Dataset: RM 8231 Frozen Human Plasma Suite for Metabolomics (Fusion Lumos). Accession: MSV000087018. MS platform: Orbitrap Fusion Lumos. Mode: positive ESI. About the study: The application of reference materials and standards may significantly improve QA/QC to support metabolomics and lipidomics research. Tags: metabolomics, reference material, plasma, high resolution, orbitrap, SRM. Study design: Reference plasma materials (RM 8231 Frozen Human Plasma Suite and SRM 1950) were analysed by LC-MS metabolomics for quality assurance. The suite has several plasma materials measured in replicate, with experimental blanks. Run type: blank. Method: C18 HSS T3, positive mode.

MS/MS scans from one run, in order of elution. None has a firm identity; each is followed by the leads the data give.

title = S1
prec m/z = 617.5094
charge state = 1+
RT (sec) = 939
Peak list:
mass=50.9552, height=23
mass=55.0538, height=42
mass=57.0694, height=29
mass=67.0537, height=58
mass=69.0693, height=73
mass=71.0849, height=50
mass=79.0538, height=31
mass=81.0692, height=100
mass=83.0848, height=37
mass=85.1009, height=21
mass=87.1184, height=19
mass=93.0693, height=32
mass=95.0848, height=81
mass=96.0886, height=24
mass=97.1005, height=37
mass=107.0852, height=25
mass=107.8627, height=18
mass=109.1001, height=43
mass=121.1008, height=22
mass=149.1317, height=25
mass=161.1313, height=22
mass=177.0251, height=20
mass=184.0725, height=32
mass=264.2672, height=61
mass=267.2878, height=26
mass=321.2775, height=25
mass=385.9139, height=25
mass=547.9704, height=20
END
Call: Low-mass fragments fit 161.1313 C12H17+, 149.1317 C11H17+, 121.1008 C9H13+, 109.1001 C8H13+, 107.0852 C8H11+, 97.1005 C7H13+, 95.0848 C7H11+, 93.0693 C7H9+, 85.1009 C6H13+, 83.0848 C6H11+, 81.0692 C6H9+, 79.0538 C6H7+, 71.0849 C5H11+, 69.0693 C5H9+, 67.0537 C5H7+, 57.0694 C4H9+, 55.0538 C4H7+. Tentative formulas, best first: C34H69N2O7+ 0.09. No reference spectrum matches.

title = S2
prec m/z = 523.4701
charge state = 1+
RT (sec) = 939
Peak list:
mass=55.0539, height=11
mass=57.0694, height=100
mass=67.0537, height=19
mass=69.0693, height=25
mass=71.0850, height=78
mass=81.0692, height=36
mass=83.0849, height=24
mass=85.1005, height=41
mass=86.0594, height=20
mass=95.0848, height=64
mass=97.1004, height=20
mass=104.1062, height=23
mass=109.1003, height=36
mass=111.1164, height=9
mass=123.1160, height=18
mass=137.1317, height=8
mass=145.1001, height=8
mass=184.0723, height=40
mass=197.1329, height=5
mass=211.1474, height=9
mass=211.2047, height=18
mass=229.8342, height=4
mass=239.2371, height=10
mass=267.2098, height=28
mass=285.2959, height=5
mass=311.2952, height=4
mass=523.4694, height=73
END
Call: Low-mass fragments fit 145.1001 C11H13+, 137.1317 C10H17+, 123.1160 C9H15+, 111.1164 C8H15+, 109.1003 C8H13+, 104.1062 C5H14NO+, 97.1004 C7H13+, 95.0848 C7H11+, 86.0594 C4H8NO+, 85.1005 C6H13+, 83.0849 C6H11+, 81.0692 C6H9+, 71.0850 C5H11+, 69.0693 C5H9+, 67.0537 C5H7+, 57.0694 C4H9+, 55.0539 C4H7+. Commonly read as 104.1062 (choline), though other structures fit. Formula: undetermined. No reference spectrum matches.

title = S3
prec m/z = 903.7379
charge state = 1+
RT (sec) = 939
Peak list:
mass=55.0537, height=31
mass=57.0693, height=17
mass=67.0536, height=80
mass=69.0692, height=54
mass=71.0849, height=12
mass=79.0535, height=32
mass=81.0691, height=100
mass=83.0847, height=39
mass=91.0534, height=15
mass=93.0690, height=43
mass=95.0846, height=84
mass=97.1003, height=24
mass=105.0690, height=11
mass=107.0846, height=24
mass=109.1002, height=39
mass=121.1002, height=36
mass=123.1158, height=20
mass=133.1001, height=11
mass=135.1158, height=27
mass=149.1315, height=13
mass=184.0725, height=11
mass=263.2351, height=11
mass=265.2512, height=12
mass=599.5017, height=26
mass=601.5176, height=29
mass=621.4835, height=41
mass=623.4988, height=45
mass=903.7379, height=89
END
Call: Ion C57H100NaO6+, likely [M+Na]+ of C57H100O6; structure open. Likely class: Glycerolipids. Estimated probability 0.90.
Annotated peaks: 903.7379 = C57H100NaO6+ precursor | 623.4988 = C41H67O4+ | 621.4835 = C41H65O4+ | 265.2512 = C18H33O+ | 263.2351 = C18H31O+ | 184.0725 = C9H12O4+• | 149.1315 = C11H17+ | 135.1158 = C10H15+ | 133.1001 = C10H13+ | 123.1158 = C9H15+ | 121.1002 = C9H13+ | 109.1002 = C8H13+ | 107.0846 = C8H11+ | 105.0690 = C8H9+ | 97.1003 = C7H13+ | 95.0846 = C7H11+ | 93.0690 = C7H9+ | 91.0534 = C7H7+ | 83.0847 = C6H11+ | 81.0691 = C6H9+ | 79.0535 = C6H7+ | 71.0849 = C5H11+ | 69.0692 = C5H9+ | 67.0536 = C5H7+ | 57.0693 = C4H9+ | 55.0537 = C4H7+

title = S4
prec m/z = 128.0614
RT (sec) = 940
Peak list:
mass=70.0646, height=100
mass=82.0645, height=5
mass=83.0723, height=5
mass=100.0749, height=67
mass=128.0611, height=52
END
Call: Formula: undetermined. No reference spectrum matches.

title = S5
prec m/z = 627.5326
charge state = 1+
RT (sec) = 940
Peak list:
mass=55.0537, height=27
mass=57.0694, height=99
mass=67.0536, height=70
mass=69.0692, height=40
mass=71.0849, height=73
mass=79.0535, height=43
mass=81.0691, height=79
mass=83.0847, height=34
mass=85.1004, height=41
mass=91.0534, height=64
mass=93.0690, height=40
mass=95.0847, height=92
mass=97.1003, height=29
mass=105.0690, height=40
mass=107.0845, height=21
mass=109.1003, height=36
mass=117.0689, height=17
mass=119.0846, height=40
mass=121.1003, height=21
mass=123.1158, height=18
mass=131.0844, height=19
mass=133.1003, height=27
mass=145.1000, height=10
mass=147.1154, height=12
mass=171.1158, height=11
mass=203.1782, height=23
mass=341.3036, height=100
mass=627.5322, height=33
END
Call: Ion formula probably C41H71O4+. Estimated probability 0.51.
Annotated peaks: 627.5322 = C41H71O4+ precursor | 341.3036 = C21H41O3+ | 203.1782 = C15H23+ | 171.1158 = C13H15+ | 147.1154 = C11H15+ | 145.1000 = C11H13+ | 133.1003 = C10H13+ | 131.0844 = C10H11+ | 123.1158 = C9H15+ | 121.1003 = C9H13+ | 119.0846 = C9H11+ | 117.0689 = C9H9+ | 109.1003 = C8H13+ | 107.0845 = C8H11+ | 105.0690 = C8H9+ | 97.1003 = C7H13+ | 95.0847 = C7H11+ | 93.0690 = C7H9+ | 91.0534 = C7H7+ | 85.1004 = C6H13+ | 83.0847 = C6H11+ | 81.0691 = C6H9+ | 79.0535 = C6H7+ | 71.0849 = C5H11+ | 69.0692 = C5H9+ | 67.0536 = C5H7+ | 57.0694 = C4H9+ | 55.0537 = C4H7+

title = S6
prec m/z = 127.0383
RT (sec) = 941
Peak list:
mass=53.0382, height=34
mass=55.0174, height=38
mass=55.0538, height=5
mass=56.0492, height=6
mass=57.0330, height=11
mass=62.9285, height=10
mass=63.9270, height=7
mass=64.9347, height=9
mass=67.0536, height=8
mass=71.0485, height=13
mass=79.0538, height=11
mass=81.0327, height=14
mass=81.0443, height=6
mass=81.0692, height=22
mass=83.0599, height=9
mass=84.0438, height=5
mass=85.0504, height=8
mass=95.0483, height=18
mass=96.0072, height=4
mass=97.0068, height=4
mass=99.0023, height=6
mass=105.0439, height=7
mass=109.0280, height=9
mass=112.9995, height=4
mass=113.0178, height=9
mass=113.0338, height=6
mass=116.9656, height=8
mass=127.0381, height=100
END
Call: Ion formula C6H7O3+; adduct and structure open. Possibly formed in the source.

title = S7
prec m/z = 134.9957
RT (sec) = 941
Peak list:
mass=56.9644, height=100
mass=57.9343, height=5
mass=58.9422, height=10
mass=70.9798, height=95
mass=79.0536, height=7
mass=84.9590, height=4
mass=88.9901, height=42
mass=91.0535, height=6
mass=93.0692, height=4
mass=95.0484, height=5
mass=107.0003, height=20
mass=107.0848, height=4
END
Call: Likely calcium adduct ion: CaC2H7O4+. Estimated probability 0.93.

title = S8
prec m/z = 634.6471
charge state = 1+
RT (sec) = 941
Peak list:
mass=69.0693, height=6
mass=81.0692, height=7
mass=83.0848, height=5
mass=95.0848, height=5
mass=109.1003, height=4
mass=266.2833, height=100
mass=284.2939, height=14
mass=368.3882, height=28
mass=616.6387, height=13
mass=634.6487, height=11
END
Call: Ion formula C42H84NO2+; adduct and structure open.

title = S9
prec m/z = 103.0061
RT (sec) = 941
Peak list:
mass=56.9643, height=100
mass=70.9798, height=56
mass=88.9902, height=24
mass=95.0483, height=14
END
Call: Likely calcium adduct ion: CaC2H7O2+. Estimated probability 0.65.

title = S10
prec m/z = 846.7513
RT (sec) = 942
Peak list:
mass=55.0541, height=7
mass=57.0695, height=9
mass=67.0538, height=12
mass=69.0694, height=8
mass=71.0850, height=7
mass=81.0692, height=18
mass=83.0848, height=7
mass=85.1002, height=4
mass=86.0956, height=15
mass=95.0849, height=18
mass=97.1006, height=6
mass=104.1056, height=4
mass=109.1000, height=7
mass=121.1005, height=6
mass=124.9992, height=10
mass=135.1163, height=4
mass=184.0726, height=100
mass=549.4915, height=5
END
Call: Low-mass fragments fit 121.1005 C9H13+, 109.1000 C8H13+, 97.1006 C7H13+, 95.0849 C7H11+, 86.0956 C5H12N+, 83.0848 C6H11+, 81.0692 C6H9+, 71.0850 C5H11+, 69.0694 C5H9+, 67.0538 C5H7+, 57.0695 C4H9+, 55.0541 C4H7+. Formula: undetermined. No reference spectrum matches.

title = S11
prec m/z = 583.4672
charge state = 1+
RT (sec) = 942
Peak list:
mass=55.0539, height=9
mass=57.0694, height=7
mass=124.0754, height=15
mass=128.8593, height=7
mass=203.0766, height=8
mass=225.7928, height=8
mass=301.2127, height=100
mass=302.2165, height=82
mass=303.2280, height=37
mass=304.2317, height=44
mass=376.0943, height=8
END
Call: Ion formula C36H64NaO4+; adduct and structure open. Some main peaks are unassigned, so the spectrum may be mixed.

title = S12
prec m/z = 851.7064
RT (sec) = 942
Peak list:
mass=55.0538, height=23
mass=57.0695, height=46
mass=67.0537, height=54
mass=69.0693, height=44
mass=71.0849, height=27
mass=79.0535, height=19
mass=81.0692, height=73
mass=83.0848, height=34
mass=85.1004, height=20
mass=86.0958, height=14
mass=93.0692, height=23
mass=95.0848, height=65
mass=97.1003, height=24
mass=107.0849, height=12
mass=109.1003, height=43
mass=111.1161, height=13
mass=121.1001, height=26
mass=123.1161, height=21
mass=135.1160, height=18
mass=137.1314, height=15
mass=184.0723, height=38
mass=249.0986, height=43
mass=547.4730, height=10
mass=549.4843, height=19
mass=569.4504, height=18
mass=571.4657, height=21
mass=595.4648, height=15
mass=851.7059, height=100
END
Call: Low-mass fragments fit 137.1314 C10H17+, 135.1160 C10H15+, 123.1161 C9H15+, 121.1001 C9H13+, 111.1161 C8H15+, 109.1003 C8H13+, 107.0849 C8H11+, 97.1003 C7H13+, 95.0848 C7H11+, 93.0692 C7H9+, 86.0958 C5H12N+, 85.1004 C6H13+, 83.0848 C6H11+, 81.0692 C6H9+, 79.0535 C6H7+, 71.0849 C5H11+, 69.0693 C5H9+, 67.0537 C5H7+, 57.0695 C4H9+, 55.0538 C4H7+. Formula: undetermined. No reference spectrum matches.

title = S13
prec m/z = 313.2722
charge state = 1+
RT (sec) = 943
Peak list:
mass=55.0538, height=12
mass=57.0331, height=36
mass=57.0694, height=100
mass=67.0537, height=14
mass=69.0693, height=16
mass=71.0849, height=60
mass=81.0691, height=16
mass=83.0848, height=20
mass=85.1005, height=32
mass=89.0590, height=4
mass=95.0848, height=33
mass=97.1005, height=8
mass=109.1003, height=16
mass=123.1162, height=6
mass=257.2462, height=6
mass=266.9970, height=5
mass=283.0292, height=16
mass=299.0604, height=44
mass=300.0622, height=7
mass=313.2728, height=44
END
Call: A weak lead: MG 16:0, C19H38O4, [M+H-H2O]+. Estimated probability 0.63.
Annotated peaks: 313.2728 = C19H37O3+ precursor | 257.2462 = C16H33O2+ | 123.1162 = C9H15+ | 109.1003 = C8H13+ | 97.1005 = C7H13+ | 95.0848 = C7H11+ | 85.1005 = C6H13+ | 83.0848 = C6H11+ | 81.0691 = C6H9+ | 71.0849 = C5H11+ | 69.0693 = C5H9+ | 67.0537 = C5H7+ | 57.0694 = C4H9+ | 57.0331 = C3H5O+ | 55.0538 = C4H7+

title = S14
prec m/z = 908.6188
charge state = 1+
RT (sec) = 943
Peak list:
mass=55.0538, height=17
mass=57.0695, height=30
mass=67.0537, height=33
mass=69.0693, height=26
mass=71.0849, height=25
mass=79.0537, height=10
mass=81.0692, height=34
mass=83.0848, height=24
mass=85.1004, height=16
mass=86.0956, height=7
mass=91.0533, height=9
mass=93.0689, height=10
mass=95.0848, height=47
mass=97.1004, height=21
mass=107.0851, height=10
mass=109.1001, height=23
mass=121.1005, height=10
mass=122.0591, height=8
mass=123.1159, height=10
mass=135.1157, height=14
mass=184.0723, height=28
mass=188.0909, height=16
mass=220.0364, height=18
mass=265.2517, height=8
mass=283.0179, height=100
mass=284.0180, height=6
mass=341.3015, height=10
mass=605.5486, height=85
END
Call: Ion C47H91NO13P+, likely [M+H]+ of C47H90NO13P; structure open. Likely class: Glycerophospholipids. Estimated probability 0.83.
Annotated peaks: 341.3015 = C21H41O3+ | 188.0909 = C8H14NO4+ | 184.0723 = C5H15NO4P+ | 135.1157 = C10H15+ | 123.1159 = C9H15+ | 122.0591 = C7H8NO+ | 121.1005 = C9H13+ | 109.1001 = C8H13+ | 107.0851 = C8H11+ | 97.1004 = C7H13+ | 95.0848 = C7H11+ | 93.0689 = C7H9+ | 91.0533 = C7H7+ | 86.0956 = C5H12N+ | 85.1004 = C6H13+ | 83.0848 = C6H11+ | 81.0692 = C6H9+ | 79.0537 = C6H7+ | 71.0849 = C5H11+ | 69.0693 = C5H9+ | 67.0537 = C5H7+ | 57.0695 = C4H9+ | 55.0538 = C4H7+
Chance of each structure for C47H90NO13P [M+H]+: CCCCCCCCC=CCCCCCCCC(=O)OC(COC(=O)CCCCCCCCCCCCCCCCC)COP(=O)(O)OCCNCC1(O)OCC(O)C(O)C1O (in silico) (0.20) | not listed (0.80)

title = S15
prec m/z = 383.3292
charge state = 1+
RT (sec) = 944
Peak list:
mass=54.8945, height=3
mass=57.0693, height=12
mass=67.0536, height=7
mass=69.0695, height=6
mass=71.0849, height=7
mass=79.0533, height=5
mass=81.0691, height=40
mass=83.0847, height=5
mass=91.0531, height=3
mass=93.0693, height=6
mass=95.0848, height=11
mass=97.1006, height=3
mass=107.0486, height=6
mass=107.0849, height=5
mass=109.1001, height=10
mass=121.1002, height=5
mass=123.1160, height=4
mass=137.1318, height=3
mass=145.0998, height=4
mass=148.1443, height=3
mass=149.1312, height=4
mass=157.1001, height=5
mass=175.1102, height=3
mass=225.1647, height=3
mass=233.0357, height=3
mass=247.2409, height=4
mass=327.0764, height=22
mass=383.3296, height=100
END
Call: Tentatively 3,5-cholestadien-7-one, CC(C)CCCC(C)C1CCC2C3C(=O)C=C4C=CCCC4(C)C3CCC12C or a related isomer (C27H42O, [M+H]+). Likely class: Steroids and steroid derivatives. Estimated probability 0.51.
Annotated peaks: 383.3296 = C27H43O+ precursor | 247.2409 = C18H31+ | 175.1102 = C12H15O+ | 157.1001 = C12H13+ | 149.1312 = C11H17+ | 145.0998 = C11H13+ | 137.1318 = C10H17+ | 123.1160 = C9H15+ | 121.1002 = C9H13+ | 109.1001 = C8H13+ | 107.0849 = C8H11+ | 107.0486 = C7H7O+ | 97.1006 = C7H13+ | 95.0848 = C7H11+ | 93.0693 = C7H9+ | 91.0531 = C7H7+ | 83.0847 = C6H11+ | 81.0691 = C6H9+ | 79.0533 = C6H7+ | 71.0849 = C5H11+ | 69.0695 = C5H9+ | 67.0536 = C5H7+ | 57.0693 = C4H9+
Chance of each structure for C27H42O [M+H]+: 3,5-cholestadien-7-one, CC(C)CCCC(C)C1CCC2C3C(=O)C=C4C=CCCC4(C)C3CCC12C (0.41) | CC(C)CCCC(C)C1CCC2C3=CC=C4CC(=O)CCC4(C)C3CCC21C (0.20) | CC(C)CCCC(C)C1CCC2C3=CC(=O)C4CC=CCC4(C)C3CCC21C (0.06) | not listed (0.33)

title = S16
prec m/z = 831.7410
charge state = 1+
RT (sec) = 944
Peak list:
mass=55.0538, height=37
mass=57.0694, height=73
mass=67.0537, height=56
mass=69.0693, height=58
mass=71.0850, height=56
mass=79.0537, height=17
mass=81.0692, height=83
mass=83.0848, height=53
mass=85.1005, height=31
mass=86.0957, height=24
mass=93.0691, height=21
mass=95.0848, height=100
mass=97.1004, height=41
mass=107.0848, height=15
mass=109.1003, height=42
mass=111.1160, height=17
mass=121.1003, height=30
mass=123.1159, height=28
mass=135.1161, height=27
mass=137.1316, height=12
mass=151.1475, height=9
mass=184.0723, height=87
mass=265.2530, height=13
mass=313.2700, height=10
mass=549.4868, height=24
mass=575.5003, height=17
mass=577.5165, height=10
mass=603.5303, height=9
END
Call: Low-mass fragments fit 151.1475 C11H19+, 137.1316 C10H17+, 135.1161 C10H15+, 123.1159 C9H15+, 121.1003 C9H13+, 111.1160 C8H15+, 109.1003 C8H13+, 107.0848 C8H11+, 97.1004 C7H13+, 95.0848 C7H11+, 93.0691 C7H9+, 86.0957 C5H12N+, 85.1005 C6H13+, 83.0848 C6H11+, 81.0692 C6H9+, 79.0537 C6H7+, 71.0850 C5H11+, 69.0693 C5H9+, 67.0537 C5H7+, 57.0694 C4H9+, 55.0538 C4H7+. Formula: undetermined. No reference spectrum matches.

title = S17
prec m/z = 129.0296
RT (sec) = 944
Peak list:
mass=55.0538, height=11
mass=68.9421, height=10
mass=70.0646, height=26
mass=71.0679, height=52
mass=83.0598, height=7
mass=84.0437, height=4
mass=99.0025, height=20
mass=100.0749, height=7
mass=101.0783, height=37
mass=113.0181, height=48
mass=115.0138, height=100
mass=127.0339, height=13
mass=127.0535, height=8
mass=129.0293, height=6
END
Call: Likely magnesium adduct ion: MgC6H5N2+. Estimated probability 0.91.

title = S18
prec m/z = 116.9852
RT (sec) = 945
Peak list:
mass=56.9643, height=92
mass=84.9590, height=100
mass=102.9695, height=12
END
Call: Reads as inorganic or metal-containing ion. Estimated probability 0.80.

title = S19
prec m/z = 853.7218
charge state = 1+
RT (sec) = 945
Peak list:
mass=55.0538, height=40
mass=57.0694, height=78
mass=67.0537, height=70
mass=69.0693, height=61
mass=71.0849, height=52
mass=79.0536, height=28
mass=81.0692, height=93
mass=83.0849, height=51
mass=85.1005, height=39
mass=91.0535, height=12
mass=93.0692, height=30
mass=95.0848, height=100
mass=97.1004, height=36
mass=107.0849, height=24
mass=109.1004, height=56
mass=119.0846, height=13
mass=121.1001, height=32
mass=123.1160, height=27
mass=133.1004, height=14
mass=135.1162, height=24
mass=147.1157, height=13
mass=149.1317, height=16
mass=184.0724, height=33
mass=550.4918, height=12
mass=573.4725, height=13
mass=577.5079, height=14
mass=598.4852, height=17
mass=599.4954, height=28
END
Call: Low-mass fragments fit 149.1317 C11H17+, 147.1157 C11H15+, 135.1162 C10H15+, 133.1004 C10H13+, 123.1160 C9H15+, 121.1001 C9H13+, 119.0846 C9H11+, 109.1004 C8H13+, 107.0849 C8H11+, 97.1004 C7H13+, 95.0848 C7H11+, 93.0692 C7H9+, 91.0535 C7H7+, 85.1005 C6H13+, 83.0849 C6H11+, 81.0692 C6H9+, 79.0536 C6H7+, 71.0849 C5H11+, 69.0693 C5H9+, 67.0537 C5H7+, 57.0694 C4H9+, 55.0538 C4H7+. Formula: undetermined. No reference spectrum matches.
